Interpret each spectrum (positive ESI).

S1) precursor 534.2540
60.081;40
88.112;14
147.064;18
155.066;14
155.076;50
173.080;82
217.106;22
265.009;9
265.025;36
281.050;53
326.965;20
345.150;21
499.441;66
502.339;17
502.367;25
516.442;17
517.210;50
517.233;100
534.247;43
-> Low-mass fragments fit 88.112 C5H14N+, 60.081 C3H10N+. RT 619 s.

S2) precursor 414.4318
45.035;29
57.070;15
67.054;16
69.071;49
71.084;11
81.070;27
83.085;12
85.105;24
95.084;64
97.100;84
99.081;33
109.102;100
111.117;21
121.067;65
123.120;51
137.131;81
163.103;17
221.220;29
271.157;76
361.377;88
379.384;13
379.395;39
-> Best ion formula, uncertain: C26H56NO2+. Another ion of the same compound would help confirm this. RT 596 s.

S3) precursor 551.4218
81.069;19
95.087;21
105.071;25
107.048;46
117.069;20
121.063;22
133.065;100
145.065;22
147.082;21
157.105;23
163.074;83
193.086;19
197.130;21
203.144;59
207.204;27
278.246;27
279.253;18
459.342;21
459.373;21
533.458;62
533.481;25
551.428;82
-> Low-mass fragments fit 105.071 C8H9+, 95.087 C7H11+. RT 645 s.

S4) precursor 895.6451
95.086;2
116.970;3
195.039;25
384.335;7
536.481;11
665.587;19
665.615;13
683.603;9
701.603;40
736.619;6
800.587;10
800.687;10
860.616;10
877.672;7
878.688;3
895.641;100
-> Neutral losses: H2O + NH3 to 860.616. Low-mass fragments fit 95.086 C7H11+. RT 626 s.

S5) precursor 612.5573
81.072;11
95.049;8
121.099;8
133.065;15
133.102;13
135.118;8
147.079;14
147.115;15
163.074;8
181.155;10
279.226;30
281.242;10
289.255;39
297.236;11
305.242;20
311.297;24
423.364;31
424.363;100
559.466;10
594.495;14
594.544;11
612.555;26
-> Best ion formula, uncertain: C37H74NO5+. RT 584 s.

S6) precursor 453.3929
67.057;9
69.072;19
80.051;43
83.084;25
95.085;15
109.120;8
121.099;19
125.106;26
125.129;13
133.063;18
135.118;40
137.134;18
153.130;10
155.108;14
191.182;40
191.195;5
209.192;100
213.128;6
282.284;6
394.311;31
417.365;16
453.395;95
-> Best ion formula, uncertain: C28H53O4+. Another ion of the same compound would help confirm this. RT 601 s.

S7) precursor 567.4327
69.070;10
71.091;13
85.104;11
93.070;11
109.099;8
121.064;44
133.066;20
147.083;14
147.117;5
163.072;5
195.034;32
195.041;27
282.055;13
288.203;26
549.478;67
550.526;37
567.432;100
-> Low-mass fragments fit 147.117 C11H15+, 69.070 C5H9+. RT 616 s.

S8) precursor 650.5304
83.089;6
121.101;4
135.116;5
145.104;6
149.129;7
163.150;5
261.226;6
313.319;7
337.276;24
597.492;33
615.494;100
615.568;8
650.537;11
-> Best ion formula, uncertain: C39H72NO6+. RT 594 s.

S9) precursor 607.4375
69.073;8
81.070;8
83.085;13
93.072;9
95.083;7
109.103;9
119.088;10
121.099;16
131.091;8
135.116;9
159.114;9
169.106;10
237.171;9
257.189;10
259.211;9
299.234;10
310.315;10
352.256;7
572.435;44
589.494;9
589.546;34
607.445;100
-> Low-mass fragments fit 109.103 C8H13+, 93.072 C7H9+, 83.085 C6H11+. RT 583 s.

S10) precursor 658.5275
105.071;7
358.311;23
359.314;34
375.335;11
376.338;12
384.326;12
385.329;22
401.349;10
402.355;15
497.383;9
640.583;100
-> Best ion formula, uncertain: C37H72NO8+. Another ion of the same compound would help confirm this. RT 608 s.
Peak formulas, by exact mass: m/z 105.071 C8H9+ | m/z 358.311 C24H40NO+ | m/z 359.314 C21H43O4+ | m/z 385.329 C23H45O4+ | m/z 497.383 C29H53O6+ (loss of C8H19NO2)

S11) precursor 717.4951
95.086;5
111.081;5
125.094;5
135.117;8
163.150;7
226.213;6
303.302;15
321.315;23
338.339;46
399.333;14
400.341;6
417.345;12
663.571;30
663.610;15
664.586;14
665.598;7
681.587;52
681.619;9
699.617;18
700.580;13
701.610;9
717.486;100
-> Low-mass fragments fit 163.150 C12H19+, 95.086 C7H11+. RT 586 s.

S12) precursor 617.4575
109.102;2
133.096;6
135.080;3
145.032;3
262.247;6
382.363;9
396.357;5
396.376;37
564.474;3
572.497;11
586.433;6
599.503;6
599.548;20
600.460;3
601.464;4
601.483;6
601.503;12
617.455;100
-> Best ion formula, uncertain: C36H66KO5+. Another ion of the same compound would help confirm this. RT 633 s.

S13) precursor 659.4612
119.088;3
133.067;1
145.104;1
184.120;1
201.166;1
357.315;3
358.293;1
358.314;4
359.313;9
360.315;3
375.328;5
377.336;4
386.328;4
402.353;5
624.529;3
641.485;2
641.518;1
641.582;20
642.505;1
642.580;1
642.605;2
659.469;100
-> Best ion formula, uncertain: C41H64NaO5+. Another ion of the same compound would help confirm this. RT 615 s.

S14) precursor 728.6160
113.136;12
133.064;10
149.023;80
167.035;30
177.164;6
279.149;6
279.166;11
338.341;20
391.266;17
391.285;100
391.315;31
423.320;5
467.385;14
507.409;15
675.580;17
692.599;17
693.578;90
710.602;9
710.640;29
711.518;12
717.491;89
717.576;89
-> Neutral losses: H2O + NH3 to 693.578, 2 H2O to 692.599. RT 586 s.

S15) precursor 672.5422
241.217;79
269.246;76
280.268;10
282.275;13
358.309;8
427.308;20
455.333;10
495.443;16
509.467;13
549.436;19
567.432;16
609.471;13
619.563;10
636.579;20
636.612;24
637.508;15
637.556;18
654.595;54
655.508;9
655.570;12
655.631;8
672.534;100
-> Neutral losses: H2O + NH3 to 637.508. RT 645 s.

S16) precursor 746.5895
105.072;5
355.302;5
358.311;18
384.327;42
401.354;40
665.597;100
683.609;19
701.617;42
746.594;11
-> Best ion formula, uncertain: C43H81NNaO7+. Another ion of the same compound would help confirm this. RT 604 s.
Peak formulas, by exact mass: m/z 355.302 C25H39O+ | m/z 746.594 C43H81NNaO7+ precursor

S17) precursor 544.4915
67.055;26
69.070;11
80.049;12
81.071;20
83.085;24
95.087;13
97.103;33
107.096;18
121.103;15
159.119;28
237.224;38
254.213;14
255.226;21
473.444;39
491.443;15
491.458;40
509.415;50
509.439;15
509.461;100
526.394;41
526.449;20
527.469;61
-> Neutral losses: NH3 to 527.469. Low-mass fragments fit 121.103 C9H13+, 97.103 C7H13+, 95.087 C7H11+, 83.085 C6H11+, 81.071 C6H9+, 69.070 C5H9+, 67.055 C5H7+. RT 582 s.

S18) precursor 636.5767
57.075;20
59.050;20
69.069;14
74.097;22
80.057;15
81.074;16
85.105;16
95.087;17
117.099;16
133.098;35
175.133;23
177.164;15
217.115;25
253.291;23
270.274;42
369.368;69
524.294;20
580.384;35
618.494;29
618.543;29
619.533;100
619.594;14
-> Low-mass fragments fit 95.087 C7H11+, 74.097 C4H12N+, 59.050 C3H7O+. RT 647 s.

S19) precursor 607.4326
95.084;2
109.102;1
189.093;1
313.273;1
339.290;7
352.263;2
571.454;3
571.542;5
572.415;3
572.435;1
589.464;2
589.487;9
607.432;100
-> Best ion formula, uncertain: C32H64O8P+. RT 604 s.

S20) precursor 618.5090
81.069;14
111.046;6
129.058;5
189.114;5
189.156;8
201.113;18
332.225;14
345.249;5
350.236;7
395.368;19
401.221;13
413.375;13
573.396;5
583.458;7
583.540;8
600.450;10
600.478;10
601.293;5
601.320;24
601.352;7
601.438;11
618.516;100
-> Best ion formula, uncertain: C38H68NO5+. This scan alone may not settle the call. RT 634 s.

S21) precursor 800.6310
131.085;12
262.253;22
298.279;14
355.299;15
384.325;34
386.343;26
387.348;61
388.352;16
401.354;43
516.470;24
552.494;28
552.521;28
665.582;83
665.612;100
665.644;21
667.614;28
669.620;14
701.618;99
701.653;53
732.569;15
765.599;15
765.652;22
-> Neutral losses: H2O + NH3 to 765.599, C5H8 to 732.569. RT 626 s.

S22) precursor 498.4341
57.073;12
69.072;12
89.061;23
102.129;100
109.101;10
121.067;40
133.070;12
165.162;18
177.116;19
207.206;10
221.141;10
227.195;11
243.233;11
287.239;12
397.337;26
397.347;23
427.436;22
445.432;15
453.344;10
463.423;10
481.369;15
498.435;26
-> Low-mass fragments fit 102.129 C6H16N+, 89.061 C4H9O2+. Possible markers: 89.061 (polyethylene glycol unit). Ranked ion formulas (unconfirmed): C33H56NO2+ (score 0.15, explains 61%). RT 612 s.

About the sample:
Source given for the study: unidentified soil organisms
Instrument: TripleTOF 5600
Sample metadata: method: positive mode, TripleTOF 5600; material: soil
Data set: Nitrogen deposition soil samples
